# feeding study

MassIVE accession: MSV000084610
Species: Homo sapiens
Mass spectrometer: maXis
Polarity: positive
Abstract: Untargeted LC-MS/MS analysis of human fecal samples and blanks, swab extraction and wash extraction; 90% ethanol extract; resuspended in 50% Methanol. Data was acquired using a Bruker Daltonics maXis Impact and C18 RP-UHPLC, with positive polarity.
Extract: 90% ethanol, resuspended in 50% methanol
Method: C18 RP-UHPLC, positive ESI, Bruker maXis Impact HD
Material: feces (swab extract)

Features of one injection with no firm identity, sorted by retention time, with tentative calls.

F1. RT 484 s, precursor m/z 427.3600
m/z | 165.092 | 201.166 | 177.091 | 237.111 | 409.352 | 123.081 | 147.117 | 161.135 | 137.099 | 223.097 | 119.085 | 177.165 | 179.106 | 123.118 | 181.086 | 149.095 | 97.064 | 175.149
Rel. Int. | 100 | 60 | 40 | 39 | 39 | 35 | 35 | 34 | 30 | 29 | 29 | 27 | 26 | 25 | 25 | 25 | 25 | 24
label | C10H13O2+ | - | C11H13O2+ | - | - | - | C11H15+ | - | - | - | C9H11+ | - | C11H15O2+ | C9H15+ | - | C10H13O+ | C6H9O+ | -
The ion is C29H47O2+. A better scan would help confirm this. Estimated probability 0.96.

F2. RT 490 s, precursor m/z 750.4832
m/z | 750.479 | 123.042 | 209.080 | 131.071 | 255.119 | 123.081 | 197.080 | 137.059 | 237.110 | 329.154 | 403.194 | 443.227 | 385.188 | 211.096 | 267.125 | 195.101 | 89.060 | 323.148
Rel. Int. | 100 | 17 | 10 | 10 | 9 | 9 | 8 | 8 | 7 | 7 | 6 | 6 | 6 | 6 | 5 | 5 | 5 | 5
By mass alone: 89.060 C4H9O2+. Often a marker: 89.060 (polyethylene glycol unit); isomers are possible. No formula scored well. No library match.

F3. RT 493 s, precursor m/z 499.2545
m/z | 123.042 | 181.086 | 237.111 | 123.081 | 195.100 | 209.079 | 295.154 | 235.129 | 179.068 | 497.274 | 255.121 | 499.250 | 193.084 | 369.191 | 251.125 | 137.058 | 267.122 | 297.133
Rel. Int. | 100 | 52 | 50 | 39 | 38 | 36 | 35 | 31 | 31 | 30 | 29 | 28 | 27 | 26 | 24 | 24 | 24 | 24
Ranked ion formulas (unconfirmed): C25H39O10+ (95% of fragment height). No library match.

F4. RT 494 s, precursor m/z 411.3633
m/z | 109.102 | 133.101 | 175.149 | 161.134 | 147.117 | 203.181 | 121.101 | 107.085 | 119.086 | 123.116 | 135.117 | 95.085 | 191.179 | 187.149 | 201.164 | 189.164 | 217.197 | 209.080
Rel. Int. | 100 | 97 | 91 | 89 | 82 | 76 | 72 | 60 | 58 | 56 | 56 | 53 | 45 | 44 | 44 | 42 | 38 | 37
Ranked ion formulas (unconfirmed): C29H47O+ (72% of fragment height). If C29H47O+: fragments: 201.164 C15H21+, 191.179 C14H23+, 189.164 C14H21+, 187.149 C14H19+, 175.149 C13H19+, 147.117 C11H15+, 135.117 C10H15+, 133.101 C10H13+, 123.116 C9H15+, 121.101 C9H13+, 119.086 C9H11+, 109.102 C8H13+, 107.085 C8H11+, 95.085 C7H11+. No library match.

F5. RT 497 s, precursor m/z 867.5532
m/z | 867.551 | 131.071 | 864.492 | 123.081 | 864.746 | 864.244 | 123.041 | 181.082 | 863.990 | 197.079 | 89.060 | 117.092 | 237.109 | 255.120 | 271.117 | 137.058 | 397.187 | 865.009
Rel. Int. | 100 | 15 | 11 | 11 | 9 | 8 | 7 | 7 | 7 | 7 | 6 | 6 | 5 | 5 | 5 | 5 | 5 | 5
By mass alone: 117.092 C6H13O2+, 89.060 C4H9O2+. Often a marker: 89.060 (polyethylene glycol unit); isomers are possible. No formula scored well. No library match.

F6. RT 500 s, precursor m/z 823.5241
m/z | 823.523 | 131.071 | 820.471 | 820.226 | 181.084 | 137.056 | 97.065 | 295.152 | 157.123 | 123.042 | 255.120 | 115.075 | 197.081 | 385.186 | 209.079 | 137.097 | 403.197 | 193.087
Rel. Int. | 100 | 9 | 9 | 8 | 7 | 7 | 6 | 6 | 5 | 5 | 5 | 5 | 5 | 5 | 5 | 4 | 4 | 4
By mass alone: 157.123 C9H17O2+, 137.097 C9H13O+. No formula scored well. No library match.

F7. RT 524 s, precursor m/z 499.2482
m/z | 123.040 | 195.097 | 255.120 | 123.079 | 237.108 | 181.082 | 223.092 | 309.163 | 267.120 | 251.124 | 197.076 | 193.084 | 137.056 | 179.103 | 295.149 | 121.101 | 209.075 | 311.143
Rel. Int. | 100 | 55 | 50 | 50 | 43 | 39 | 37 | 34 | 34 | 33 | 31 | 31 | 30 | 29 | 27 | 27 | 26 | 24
label | C5H8NaO2+ | C9H16NaO3+ | - | - | C11H18NaO4+ | C8H14NaO3+ | C10H16NaO4+ | C15H26NaO5+ | - | C12H20NaO4+ | C8H14NaO4+ | - | C6H10NaO2+ | C9H16NaO2+ | C14H24NaO5+ | C9H13+ | C9H14NaO4+ | C14H24NaO6+
Best ion formula, uncertain: C23H40NaO10+. Estimated probability 0.56.

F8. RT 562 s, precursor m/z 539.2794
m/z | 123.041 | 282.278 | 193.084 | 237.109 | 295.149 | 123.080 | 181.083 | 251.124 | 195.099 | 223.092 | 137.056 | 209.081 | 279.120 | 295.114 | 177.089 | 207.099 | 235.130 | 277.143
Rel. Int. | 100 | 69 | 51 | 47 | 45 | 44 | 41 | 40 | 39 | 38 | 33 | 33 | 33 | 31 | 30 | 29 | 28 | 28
Ranked ion formulas (unconfirmed): C27H43N2O7S+ (100% of fragment height). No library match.

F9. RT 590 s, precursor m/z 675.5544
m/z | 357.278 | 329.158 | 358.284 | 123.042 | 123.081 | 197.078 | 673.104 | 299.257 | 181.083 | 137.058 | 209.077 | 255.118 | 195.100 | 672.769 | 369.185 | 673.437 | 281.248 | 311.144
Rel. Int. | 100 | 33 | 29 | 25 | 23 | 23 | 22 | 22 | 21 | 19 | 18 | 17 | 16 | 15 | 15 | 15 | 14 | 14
label | C24H37O2+ | - | - | - | - | C10H13O4+ | - | C18H35O3+ | - | C8H9O2+ | - | - | C11H15O3+ | - | - | - | C18H33O2+ | -
Ion C42H75O6+, likely [M+H]+ of C42H74O6; structure open. Likely class: Steroids and steroid derivatives. A better scan would help confirm this. Estimated probability 0.82.
Chance of each structure for C42H74O6 [M+H]+: CCCCCCC(O)CCCCCCCCCCC(=O)OC1CCC2(C)C(CCC3C2CC(O)C2(C)C(C(C)CCC(=O)O)CCC32)C1 (in silico) (0.07); CCCCCCC(O)CCCCCCCCCCC(=O)OC1CCC2(C)C(C1)CC(O)C1C2CCC2(C)C(C(C)CCC(=O)O)CCC12 (in silico) (0.05); none of these (0.88)

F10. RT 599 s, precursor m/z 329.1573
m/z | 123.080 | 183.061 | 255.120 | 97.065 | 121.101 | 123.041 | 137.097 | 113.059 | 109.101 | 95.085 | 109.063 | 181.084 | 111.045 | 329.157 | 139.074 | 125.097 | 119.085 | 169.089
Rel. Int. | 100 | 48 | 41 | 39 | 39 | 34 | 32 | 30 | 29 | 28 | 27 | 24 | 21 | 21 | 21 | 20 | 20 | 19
By mass alone: 125.097 C8H13O+, 121.101 C9H13+, 111.045 C6H7O2+, 109.101 C8H13+. Ranked ion formulas (unconfirmed): C14H26NaO7+ (92% of fragment height). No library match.

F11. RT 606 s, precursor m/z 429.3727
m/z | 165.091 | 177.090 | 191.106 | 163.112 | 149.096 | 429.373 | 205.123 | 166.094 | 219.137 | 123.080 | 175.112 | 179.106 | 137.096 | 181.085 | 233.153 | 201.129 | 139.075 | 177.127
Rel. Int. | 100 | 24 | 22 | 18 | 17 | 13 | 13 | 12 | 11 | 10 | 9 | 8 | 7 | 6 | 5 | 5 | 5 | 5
label | C10H13O2+ | C11H13O2+ | C12H15O2+ | C11H15O+ | C10H13O+ | C29H49O2+ precursor | C13H17O2+ | - | C14H19O2+ | - | C12H15O+ | C11H15O2+ | C9H13O+ | - | C15H21O2+ | - | C8H11O2+ | C12H17O+
Best ion formula, uncertain: C29H49O2+. Estimated probability 0.58.
Chance of each structure: Cc1c(C)c2c(c(C)c1O)C=CC(C)(CCCC(C)CCCC(C)CCCC(C)C)O2 as [M+H]+ (0.30); Tocopherylquinone, CC1=C(C)C(=O)C(CCC(C)(O)CCCC(C)CCCC(C)CCCC(C)C)=C(C)C1=O as [M+H-H2O]+ (0.07); none of these (0.63)

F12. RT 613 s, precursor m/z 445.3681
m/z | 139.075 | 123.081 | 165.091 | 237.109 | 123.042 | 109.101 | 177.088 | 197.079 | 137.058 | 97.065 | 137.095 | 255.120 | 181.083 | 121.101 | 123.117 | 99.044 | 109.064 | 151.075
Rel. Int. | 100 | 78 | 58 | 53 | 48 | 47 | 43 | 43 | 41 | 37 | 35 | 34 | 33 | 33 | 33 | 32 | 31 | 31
By mass alone: 123.117 C9H15+. No formula scored well. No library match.

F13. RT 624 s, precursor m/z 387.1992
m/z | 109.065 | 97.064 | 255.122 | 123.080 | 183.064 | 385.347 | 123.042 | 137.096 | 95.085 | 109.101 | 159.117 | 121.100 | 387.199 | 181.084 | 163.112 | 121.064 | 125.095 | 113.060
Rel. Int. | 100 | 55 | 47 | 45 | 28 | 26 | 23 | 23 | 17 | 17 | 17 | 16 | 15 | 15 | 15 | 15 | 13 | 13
By mass alone: 159.117 C12H15+, 109.101 C8H13+. Ranked ion formulas (unconfirmed): C19H31O8+ (86% of fragment height). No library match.

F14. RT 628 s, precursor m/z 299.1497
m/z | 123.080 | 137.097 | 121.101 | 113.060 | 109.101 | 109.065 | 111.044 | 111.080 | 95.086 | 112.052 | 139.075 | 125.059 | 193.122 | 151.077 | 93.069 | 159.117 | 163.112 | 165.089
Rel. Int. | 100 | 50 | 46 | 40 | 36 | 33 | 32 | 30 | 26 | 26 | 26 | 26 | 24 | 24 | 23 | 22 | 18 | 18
label | - | - | C9H13+ | C6H9O2+ | C8H13+ | C7H9O+ | C6H7O2+ | C7H11O+ | C7H11+ | - | C8H11O2+ | C7H9O2+ | C12H17O2+ | - | C7H9+ | C12H15+ | C11H15O+ | C10H13O2+
Best ion formula, uncertain: C15H23O6+. Estimated probability 0.75.

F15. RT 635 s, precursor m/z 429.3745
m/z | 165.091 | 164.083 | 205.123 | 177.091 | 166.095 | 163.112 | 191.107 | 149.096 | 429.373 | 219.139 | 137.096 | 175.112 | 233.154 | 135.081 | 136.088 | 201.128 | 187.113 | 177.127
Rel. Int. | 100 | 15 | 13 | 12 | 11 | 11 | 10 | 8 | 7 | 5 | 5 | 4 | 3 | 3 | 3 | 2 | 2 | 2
label | C10H13O2+ | - | C13H17O2+ | C11H13O2+ | - | C11H15O+ | C12H15O2+ | C10H13O+ | C29H49O2+ precursor | C14H19O2+ | C9H13O+ | C12H15O+ | - | - | - | - | - | -
Ion C29H49O2+, likely [M+H]+ of C29H48O2; structure open. Likely class: Prenol lipids. Estimated probability 0.74.
Chance of each structure for C29H48O2 [M+H]+: C=C(C)CCCC(C)CCCC(C)CCCC1(C)CCc2c(C)c(O)c(C)c(C)c2O1 (0.30); C=C(C)C(CCC(C)CCCC(C)C)CCC1(C)CCc2c(C)c(O)c(C)c(C)c2O1 (0.03); none of these (0.67)

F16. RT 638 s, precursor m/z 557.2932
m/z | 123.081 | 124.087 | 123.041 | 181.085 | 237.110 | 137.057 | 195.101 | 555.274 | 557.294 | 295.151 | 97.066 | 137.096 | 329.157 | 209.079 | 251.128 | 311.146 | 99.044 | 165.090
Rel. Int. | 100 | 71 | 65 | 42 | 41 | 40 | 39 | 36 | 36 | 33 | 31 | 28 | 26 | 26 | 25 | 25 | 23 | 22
No formula scored well. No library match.

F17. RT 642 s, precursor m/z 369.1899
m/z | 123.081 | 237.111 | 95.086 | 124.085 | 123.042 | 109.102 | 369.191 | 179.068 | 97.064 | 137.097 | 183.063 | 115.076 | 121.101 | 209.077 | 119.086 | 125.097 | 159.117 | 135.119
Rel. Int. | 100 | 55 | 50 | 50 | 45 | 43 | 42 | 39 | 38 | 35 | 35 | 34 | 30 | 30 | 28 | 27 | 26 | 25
label | - | C11H18NaO4+ | C7H11+ | - | C5H8NaO2+ | C8H13+ | C17H30NaO7+ precursor | - | C6H9O+ | - | - | C6H11O2+ | C9H13+ | C9H14NaO4+ | C9H11+ | C8H13O+ | C12H15+ | -
Ion C17H30NaO7+, likely [M+Na]+ of C17H30O7; structure open. A better scan would help confirm this. Estimated probability 0.70.

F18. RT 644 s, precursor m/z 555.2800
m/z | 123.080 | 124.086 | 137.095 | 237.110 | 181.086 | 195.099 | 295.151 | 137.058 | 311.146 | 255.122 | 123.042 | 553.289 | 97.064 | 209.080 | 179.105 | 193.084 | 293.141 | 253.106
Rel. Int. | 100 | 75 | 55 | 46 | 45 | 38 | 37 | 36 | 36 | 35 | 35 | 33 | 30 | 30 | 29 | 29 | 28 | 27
No formula scored well. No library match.

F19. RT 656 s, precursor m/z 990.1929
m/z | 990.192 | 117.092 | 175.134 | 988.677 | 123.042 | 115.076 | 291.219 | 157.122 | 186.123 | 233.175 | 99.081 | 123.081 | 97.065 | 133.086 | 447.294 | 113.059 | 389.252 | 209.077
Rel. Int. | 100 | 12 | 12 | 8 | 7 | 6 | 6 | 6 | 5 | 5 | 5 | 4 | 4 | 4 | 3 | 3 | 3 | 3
No formula scored well. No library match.

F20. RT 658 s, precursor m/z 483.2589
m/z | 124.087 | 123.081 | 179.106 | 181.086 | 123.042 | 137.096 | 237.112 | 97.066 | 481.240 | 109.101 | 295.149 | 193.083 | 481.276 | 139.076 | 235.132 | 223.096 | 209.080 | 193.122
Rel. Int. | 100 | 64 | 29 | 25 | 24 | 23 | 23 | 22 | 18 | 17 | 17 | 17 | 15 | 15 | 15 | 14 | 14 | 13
By mass alone: 109.101 C8H13+. No formula scored well. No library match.

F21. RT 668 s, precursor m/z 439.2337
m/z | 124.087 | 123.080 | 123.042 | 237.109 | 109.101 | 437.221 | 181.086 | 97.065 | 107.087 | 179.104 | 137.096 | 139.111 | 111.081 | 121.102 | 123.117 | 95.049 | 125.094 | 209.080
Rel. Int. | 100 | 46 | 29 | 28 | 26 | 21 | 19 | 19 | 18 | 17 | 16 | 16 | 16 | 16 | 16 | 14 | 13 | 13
By mass alone: 123.117 C9H15+, 109.101 C8H13+. No formula scored well. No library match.

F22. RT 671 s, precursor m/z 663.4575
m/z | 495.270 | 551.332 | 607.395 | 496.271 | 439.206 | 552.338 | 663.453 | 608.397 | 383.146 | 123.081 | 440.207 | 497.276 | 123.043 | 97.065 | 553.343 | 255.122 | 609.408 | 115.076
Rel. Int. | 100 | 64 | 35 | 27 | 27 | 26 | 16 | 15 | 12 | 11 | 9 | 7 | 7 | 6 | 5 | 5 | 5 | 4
Best ion formula, uncertain: C42H64O4P+. A better scan would help confirm this.

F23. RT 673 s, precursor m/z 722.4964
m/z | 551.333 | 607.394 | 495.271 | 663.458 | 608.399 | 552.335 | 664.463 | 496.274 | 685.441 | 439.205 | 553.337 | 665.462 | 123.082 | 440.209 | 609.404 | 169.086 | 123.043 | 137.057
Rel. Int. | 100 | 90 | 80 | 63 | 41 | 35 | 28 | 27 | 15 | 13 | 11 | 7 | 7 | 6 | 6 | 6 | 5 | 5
Ranked ion formulas (unconfirmed): C37H73NO10P+ (91% of fragment height). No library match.

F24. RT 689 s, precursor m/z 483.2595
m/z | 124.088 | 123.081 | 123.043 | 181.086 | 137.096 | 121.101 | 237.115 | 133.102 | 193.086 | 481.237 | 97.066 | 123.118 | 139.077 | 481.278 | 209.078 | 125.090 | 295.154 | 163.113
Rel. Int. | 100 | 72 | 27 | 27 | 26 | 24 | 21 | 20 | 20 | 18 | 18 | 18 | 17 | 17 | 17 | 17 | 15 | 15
By mass alone: 123.118 C9H15+, 121.101 C9H13+, 97.066 C6H9O+. No formula scored well. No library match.

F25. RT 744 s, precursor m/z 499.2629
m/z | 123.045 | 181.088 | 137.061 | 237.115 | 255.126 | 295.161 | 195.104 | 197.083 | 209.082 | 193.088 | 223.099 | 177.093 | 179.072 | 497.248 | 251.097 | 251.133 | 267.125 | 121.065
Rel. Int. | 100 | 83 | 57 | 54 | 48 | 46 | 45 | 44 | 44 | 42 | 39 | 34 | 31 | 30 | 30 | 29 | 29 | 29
No formula scored well. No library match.
